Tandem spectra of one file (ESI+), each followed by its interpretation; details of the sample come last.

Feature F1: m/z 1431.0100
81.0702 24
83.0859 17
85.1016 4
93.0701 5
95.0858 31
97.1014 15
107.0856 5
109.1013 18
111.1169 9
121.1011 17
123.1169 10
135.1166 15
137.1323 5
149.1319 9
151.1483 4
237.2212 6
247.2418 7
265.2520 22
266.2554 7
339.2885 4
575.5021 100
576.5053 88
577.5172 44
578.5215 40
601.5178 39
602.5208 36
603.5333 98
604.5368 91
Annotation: Composition C79H147O17P2+; not identified further. The selected precursor is its M+1 isotope peak. It comes off at 16.9 min. CE 25.

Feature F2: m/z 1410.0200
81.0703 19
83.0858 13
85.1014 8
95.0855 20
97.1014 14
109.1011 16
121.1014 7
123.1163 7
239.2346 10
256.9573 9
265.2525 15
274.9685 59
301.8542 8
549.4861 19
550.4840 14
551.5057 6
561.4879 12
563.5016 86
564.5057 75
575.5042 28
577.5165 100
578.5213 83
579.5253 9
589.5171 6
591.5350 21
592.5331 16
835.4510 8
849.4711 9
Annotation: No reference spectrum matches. Formula: undetermined. By mass alone: 121.1014 C9H13+, 109.1011 C8H13+, 97.1014 C7H13+, 95.0855 C7H11+, 85.1014 C6H13+, 83.0858 C6H11+, 81.0703 C6H9+. It comes off at 16.9 min. CE 25.

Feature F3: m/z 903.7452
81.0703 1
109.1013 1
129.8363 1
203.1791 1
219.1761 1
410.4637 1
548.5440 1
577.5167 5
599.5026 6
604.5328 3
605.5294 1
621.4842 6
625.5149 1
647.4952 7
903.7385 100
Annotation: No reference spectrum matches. Formula: undetermined. By mass alone: 109.1013 C8H13+, 81.0703 C6H9+. The spectrum may be mixed. It comes off at 17.2 min. CE 25.

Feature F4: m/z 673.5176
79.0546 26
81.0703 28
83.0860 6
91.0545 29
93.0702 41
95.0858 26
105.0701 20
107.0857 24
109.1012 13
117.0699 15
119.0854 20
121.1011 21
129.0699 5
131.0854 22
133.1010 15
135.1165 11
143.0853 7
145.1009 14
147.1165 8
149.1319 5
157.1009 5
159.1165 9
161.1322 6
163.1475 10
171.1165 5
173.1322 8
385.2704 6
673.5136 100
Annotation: Tentative composition C43H70NaO4+. This ion alone may not settle the call. Estimated probability 0.86. It comes off at 17.2 min. CE 25.
Fragment ions: 79.0546 = C6H7+; 81.0703 = C6H9+; 83.0860 = C6H11+; 91.0545 = C7H7+; 93.0702 = C7H9+; 95.0858 = C7H11+; 105.0701 = C8H9+; 107.0857 = C8H11+; 109.1012 = C8H13+; 117.0699 = C9H9+; 119.0854 = C9H11+; 121.1011 = C9H13+; 129.0699 = C10H9+; 131.0854 = C10H11+; 133.1010 = C10H13+; 135.1165 = C10H15+; 143.0853 = C11H11+; 145.1009 = C11H13+; 147.1165 = C11H15+; 149.1319 = C11H17+; 157.1009 = C12H13+; 159.1165 = C12H15+; 161.1322 = C12H17+; 163.1475 = C12H19+; 171.1165 = C13H15+; 173.1322 = C13H17+; 385.2704 = C23H38NaO3+; 673.5136 = C43H70NaO4+ precursor

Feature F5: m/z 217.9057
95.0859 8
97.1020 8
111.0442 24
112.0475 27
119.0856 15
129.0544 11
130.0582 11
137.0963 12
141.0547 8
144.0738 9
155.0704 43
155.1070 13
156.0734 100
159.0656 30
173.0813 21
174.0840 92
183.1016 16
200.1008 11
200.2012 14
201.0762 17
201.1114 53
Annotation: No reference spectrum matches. Formula: undetermined. It comes off at 17.3 min. CE 25.

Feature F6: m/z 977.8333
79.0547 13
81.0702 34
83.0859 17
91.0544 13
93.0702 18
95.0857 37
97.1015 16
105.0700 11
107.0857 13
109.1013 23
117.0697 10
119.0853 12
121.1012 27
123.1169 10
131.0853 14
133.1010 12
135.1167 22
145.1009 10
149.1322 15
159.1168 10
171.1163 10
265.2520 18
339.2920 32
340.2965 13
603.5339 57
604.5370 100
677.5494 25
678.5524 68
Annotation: Composition C63H110NO6+; not identified further. Class: Glycerolipids. The selected precursor is its M+1 isotope peak. Estimated probability 0.97. It comes off at 17.3 min. CE 25.

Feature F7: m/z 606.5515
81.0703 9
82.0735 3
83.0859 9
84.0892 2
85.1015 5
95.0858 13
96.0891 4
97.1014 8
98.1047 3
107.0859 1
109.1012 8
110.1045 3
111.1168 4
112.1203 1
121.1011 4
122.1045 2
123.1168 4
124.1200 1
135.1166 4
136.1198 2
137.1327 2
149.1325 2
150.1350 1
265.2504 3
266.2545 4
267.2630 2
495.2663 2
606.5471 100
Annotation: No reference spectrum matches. Formula: undetermined. By mass alone: 149.1325 C11H17+, 137.1327 C10H17+, 135.1166 C10H15+, 123.1168 C9H15+, 121.1011 C9H13+, 111.1168 C8H15+, 109.1012 C8H13+, 107.0859 C8H11+, 97.1014 C7H13+, 95.0858 C7H11+, 85.1015 C6H13+, 83.0859 C6H11+, 81.0703 C6H9+. It comes off at 17.4 min. CE 25.

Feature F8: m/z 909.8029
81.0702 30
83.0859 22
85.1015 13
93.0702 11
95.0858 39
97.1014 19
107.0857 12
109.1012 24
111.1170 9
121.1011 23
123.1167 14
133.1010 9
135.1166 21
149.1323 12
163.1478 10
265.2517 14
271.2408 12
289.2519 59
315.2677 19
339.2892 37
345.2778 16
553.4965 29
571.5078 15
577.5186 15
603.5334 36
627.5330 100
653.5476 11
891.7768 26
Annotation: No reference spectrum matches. Formula: undetermined. By mass alone: 163.1478 C12H19+, 149.1323 C11H17+, 135.1166 C10H15+, 133.1010 C10H13+, 123.1167 C9H15+, 121.1011 C9H13+, 111.1170 C8H15+, 109.1012 C8H13+, 107.0857 C8H11+, 97.1014 C7H13+, 95.0858 C7H11+, 93.0702 C7H9+, 85.1015 C6H13+, 83.0859 C6H11+, 81.0702 C6H9+. It comes off at 17.4 min. CE 25.

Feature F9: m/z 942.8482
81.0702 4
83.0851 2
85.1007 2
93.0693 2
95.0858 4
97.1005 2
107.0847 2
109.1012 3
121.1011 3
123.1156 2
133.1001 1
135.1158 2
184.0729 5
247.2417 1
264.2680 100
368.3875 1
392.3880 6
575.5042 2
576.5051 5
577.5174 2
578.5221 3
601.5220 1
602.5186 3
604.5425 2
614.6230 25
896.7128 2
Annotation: Tentative composition C60H112NO6+. A better scan would help confirm this. Estimated probability 0.76. It comes off at 17.4 min. CE 25.
Fragment ions: 264.2680 = C18H34N+; 392.3880 = C26H50NO+; 614.6230 = C42H80NO+

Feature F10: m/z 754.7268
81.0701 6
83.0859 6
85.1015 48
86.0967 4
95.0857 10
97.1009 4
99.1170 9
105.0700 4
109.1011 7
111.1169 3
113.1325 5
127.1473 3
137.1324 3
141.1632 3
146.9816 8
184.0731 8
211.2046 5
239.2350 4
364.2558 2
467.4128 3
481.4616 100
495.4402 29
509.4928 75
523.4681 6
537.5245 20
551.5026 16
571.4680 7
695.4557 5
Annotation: Tentative composition C47H96NO5+. It comes off at 17.4 min. CE 25.
Fragment ions: 81.0701 = C6H9+; 83.0859 = C6H11+; 85.1015 = C6H13+; 95.0857 = C7H11+; 99.1170 = C7H15+; 109.1011 = C8H13+; 113.1325 = C8H17+; 481.4616 = C31H61O3+; 509.4928 = C33H65O3+; 537.5245 = C35H69O3+

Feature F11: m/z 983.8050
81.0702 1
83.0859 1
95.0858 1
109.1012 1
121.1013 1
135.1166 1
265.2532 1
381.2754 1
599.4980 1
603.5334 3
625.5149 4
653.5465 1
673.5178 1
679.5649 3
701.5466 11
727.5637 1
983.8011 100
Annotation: Tentative composition C63H108NaO6+. It comes off at 17.5 min. CE 25.
Fragment ions: 81.0702 = C6H9+; 83.0859 = C6H11+; 95.0858 = C7H11+; 109.1012 = C8H13+; 121.1013 = C9H13+; 135.1166 = C10H15+; 265.2532 = C18H33O+; 381.2754 = C24H38NaO2+; 653.5465 = C41H74NaO4+; 701.5466 = C45H74NaO4+; 727.5637 = C47H76NaO4+; 983.8011 = C63H108NaO6+ precursor

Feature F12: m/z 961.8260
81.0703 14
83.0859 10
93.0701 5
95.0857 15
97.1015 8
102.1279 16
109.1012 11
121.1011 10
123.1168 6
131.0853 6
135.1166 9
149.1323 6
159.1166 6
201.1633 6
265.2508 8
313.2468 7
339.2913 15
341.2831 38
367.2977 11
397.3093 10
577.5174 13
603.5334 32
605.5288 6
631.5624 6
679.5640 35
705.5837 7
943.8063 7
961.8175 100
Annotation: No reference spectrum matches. Formula: undetermined. By mass alone: 159.1166 C12H15+, 149.1323 C11H17+, 135.1166 C10H15+, 131.0853 C10H11+, 123.1168 C9H15+, 121.1011 C9H13+, 109.1012 C8H13+, 102.1279 C6H16N+, 97.1015 C7H13+, 95.0857 C7H11+, 93.0701 C7H9+, 83.0859 C6H11+, 81.0703 C6H9+. It comes off at 17.5 min. CE 25.

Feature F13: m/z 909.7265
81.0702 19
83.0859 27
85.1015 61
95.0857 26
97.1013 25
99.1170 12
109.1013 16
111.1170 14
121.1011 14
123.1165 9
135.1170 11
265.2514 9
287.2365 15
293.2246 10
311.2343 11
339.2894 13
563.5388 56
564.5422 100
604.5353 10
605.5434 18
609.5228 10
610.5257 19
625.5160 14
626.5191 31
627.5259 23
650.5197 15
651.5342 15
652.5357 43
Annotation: Tentative composition C56H102KO6+. This ion alone may not settle the call. Estimated probability 0.86. The spectrum may be mixed. It comes off at 17.5 min. CE 25.
Fragment ions: 81.0702 = C6H9+; 83.0859 = C6H11+; 85.1015 = C6H13+; 95.0857 = C7H11+; 97.1013 = C7H13+; 99.1170 = C7H15+; 109.1013 = C8H13+; 111.1170 = C8H15+; 121.1011 = C9H13+; 123.1165 = C9H15+; 135.1170 = C10H15+; 287.2365 = C20H31O+; 293.2246 = C17H34KO+; 311.2343 = C17H36KO2+; 339.2894 = C21H39O3+; 563.5388 = C37H71O3+; 605.5434 = C41H74K+; 625.5160 = C36H74KO5+; 651.5342 = C38H76KO5+

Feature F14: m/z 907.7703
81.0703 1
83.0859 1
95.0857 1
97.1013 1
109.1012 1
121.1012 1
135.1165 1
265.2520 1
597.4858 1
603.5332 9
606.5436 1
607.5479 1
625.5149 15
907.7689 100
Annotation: Composition C57H104NaO6+; not identified further. It comes off at 17.5 min. CE 25.

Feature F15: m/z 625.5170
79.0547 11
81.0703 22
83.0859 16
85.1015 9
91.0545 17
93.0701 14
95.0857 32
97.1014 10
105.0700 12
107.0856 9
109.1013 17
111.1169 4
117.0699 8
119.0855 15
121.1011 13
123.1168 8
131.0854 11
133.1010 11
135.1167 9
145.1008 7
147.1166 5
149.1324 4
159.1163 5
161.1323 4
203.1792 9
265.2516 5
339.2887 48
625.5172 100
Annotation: Ion C41H69O4+, likely [M+H-H2O]+ of C41H70O5; structure open. Class: Glycerolipids. Estimated probability 0.89. It comes off at 17.5 min. CE 25.
Fragment ions: 79.0547 = C6H7+; 81.0703 = C6H9+; 83.0859 = C6H11+; 85.1015 = C6H13+; 91.0545 = C7H7+; 93.0701 = C7H9+; 95.0857 = C7H11+; 97.1014 = C7H13+; 105.0700 = C8H9+; 107.0856 = C8H11+; 109.1013 = C8H13+; 111.1169 = C8H15+; 117.0699 = C9H9+; 119.0855 = C9H11+; 121.1011 = C9H13+; 123.1168 = C9H15+; 131.0854 = C10H11+; 133.1010 = C10H13+; 135.1167 = C10H15+; 145.1008 = C11H13+; 147.1166 = C11H15+; 149.1324 = C11H17+; 159.1163 = C12H15+; 161.1323 = C12H17+; 203.1792 = C15H23+; 339.2887 = C21H39O3+; 625.5172 = C41H69O4+ precursor

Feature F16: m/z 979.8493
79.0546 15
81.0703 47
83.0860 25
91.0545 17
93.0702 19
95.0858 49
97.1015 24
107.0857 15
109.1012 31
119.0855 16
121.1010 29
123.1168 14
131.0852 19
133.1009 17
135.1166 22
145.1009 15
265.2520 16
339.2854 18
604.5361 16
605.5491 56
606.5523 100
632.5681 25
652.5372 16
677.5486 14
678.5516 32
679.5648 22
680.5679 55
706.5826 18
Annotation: Tentative composition C63H112NO6+. The selected precursor is its M+1 isotope peak. Estimated probability 0.86. It comes off at 17.6 min. CE 25.

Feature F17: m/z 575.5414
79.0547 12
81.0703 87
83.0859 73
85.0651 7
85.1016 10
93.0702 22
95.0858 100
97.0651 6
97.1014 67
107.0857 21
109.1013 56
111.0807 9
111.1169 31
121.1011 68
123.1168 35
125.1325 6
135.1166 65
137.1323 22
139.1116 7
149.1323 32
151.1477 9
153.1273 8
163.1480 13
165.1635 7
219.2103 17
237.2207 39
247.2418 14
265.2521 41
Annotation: Tentative composition C38H71O3+. Estimated probability 0.52. The spectrum may be mixed. It comes off at 17.6 min. CE 25.
Fragment ions: 79.0547 = C6H7+; 81.0703 = C6H9+; 83.0859 = C6H11+; 85.0651 = C5H9O+; 85.1016 = C6H13+; 93.0702 = C7H9+; 95.0858 = C7H11+; 97.0651 = C6H9O+; 97.1014 = C7H13+; 107.0857 = C8H11+; 109.1013 = C8H13+; 111.0807 = C7H11O+; 111.1169 = C8H15+; 121.1011 = C9H13+; 123.1168 = C9H15+; 125.1325 = C9H17+; 135.1166 = C10H15+; 137.1323 = C10H17+; 139.1116 = C9H15O+; 149.1323 = C11H17+; 151.1477 = C11H19+; 153.1273 = C10H17O+; 163.1480 = C12H19+; 165.1635 = C12H21+; 219.2103 = C16H27+; 237.2207 = C16H29O+; 247.2418 = C18H31+; 265.2521 = C18H33O+

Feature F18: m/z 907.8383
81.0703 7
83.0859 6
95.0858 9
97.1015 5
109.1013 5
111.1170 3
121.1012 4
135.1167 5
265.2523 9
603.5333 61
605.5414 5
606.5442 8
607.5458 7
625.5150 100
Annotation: Tentative composition C56H111N2O6+. This ion alone may not settle the call. Estimated probability 0.76. The spectrum may be mixed. It comes off at 17.6 min. CE 25.
Fragment ions: 81.0703 = C6H9+; 83.0859 = C6H11+; 95.0858 = C7H11+; 97.1015 = C7H13+; 109.1013 = C8H13+; 121.1012 = C9H13+; 135.1167 = C10H15+; 265.2523 = C18H33O+; 606.5442 = C38H72NO4+; 625.5150 = C36H69N2O6+

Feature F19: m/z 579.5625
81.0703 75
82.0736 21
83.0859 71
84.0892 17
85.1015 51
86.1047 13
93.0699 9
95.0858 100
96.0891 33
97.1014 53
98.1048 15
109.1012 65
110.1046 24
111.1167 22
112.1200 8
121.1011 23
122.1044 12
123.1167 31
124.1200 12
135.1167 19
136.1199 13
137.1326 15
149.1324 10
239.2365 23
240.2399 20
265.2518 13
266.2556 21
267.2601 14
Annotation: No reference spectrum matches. Formula: undetermined. By mass alone: 149.1324 C11H17+, 137.1326 C10H17+, 135.1167 C10H15+, 123.1167 C9H15+, 121.1011 C9H13+, 111.1167 C8H15+, 109.1012 C8H13+, 97.1014 C7H13+, 95.0858 C7H11+, 93.0699 C7H9+, 85.1015 C6H13+, 83.0859 C6H11+, 81.0703 C6H9+. The spectrum may be mixed. It comes off at 17.6 min. CE 25.

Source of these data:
Organism: Homo sapiens
Mass spectrometer: ABI Sciex 6600 TripleTOF
Study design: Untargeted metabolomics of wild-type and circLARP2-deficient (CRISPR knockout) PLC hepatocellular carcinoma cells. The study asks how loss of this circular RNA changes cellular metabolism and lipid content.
Material: Cultured cells
Strain: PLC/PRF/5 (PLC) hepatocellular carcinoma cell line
Genotype: wild type
Run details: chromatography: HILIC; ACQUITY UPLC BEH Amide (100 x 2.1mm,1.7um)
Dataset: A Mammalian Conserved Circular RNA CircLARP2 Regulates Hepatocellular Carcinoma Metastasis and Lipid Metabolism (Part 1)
